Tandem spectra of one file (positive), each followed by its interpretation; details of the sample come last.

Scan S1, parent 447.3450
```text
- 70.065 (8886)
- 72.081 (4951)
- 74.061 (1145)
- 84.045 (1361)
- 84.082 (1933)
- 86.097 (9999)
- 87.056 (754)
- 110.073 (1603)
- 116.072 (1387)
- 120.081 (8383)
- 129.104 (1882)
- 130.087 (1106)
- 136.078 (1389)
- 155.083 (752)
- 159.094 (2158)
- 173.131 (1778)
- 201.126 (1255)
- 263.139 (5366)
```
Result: Fragments with one fitting formula: 120.081 C8H10N+, 86.097 C5H12N+, 84.082 C5H10N+, 72.081 C4H10N+, 70.065 C4H8N+. It comes off at 2.0 min.

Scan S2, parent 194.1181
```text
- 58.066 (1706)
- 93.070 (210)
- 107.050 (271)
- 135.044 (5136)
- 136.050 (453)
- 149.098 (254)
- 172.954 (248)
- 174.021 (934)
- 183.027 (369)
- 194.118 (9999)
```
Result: Mass differences fit C3H9N to 135.044. Peaks explained: 135.044 C8H7O2+, 107.050 C7H7O+, 93.070 C7H9+, 58.066 C3H8N+. Likely formula C11H15NO2 ([M+H]+, ion C11H16NO2+). Estimated probability 0.84. It comes off at 2.1 min.

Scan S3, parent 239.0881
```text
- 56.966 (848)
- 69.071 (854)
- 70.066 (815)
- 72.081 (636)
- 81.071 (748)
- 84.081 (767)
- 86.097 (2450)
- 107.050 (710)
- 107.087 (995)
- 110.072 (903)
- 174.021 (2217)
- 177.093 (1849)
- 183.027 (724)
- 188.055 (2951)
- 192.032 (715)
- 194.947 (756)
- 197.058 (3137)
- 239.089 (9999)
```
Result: Mass differences fit C4H8 to 183.027. Fragments with one fitting formula: 107.087 C8H11+, 81.071 C6H9+, 69.071 C5H9+. It comes off at 2.1 min.

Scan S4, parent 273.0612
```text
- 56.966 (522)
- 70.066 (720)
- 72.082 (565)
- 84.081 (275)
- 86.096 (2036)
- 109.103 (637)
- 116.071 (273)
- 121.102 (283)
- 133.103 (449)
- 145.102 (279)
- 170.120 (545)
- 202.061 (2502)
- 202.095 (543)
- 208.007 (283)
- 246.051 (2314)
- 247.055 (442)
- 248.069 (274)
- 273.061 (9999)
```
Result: Mass differences fit HCN to 246.051. Ion formula probably C12H9N4O4+. This scan alone may not settle the call. It comes off at 2.2 min.

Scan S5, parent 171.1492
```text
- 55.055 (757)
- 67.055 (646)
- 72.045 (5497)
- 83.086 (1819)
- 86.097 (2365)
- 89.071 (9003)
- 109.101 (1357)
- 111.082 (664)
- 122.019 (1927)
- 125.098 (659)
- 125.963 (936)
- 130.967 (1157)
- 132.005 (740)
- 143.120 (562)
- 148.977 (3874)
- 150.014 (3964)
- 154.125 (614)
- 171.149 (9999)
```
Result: Assigned ions: 89.071 C3H9N2O+, 72.045 C3H6NO+. [M+H]+ of C9H18N2O; best candidate, uncertain: 3-Cyclohexyl-1,1-dimethylurea, CN(C)C(=O)NC1CCCCC1. Estimated probability 0.61. It comes off at 2.2 min.
Structure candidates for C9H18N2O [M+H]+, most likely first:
  61% 3-Cyclohexyl-1,1-dimethylurea, CN(C)C(=O)NC1CCCCC1
  39% none of these

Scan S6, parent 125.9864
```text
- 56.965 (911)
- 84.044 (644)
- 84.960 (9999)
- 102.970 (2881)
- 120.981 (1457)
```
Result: Reads as calcium adduct ion (CaC3H4NO2+). Estimated probability 0.65. It comes off at 2.2 min.

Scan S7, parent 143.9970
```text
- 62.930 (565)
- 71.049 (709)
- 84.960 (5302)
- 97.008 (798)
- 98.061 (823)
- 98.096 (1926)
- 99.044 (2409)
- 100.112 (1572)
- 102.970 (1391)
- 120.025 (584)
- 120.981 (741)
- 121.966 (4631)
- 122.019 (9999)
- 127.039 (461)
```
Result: Reads as inorganic or metal-containing ion. This scan alone may not settle the call. Estimated probability 0.77. It comes off at 2.3 min.

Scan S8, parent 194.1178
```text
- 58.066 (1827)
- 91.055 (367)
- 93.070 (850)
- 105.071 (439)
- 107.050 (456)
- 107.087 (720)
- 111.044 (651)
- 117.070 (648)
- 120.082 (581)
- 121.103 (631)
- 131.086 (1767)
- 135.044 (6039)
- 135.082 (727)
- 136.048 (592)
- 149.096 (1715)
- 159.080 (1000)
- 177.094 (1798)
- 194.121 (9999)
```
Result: Mass differences fit H2O + NH3 to 159.080, CH3NO to 149.096, C3H9N to 135.044. Tentative formulas, best first: C11H16NO2+ (score 0.85, explains 73%). The first would be C11H15NO2 as [M+H]+. If C11H16NO2+: fragments: 135.044 C8H7O2+, 58.066 C3H8N+. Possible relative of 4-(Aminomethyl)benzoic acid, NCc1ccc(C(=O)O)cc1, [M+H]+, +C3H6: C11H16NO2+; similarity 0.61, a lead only. It comes off at 2.3 min.

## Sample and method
Species: Mus musculus
Acquired on: Q-Exactive
Preparation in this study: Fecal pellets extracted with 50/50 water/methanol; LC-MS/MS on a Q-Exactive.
Sample metadata: treatment: room air control; material: feces; latitude and longitude as deposited: 32.84 N, 117.26 W; extract: 50/50 water/methanol; setting: On counter; time: collection 5; dose: 4 weeks; cage: 12; genotype: LDLR knockout; medium: high-fat diet
Title: Mouse Fecal Metabolites
Keywords: Mouse, Fecal, Feces
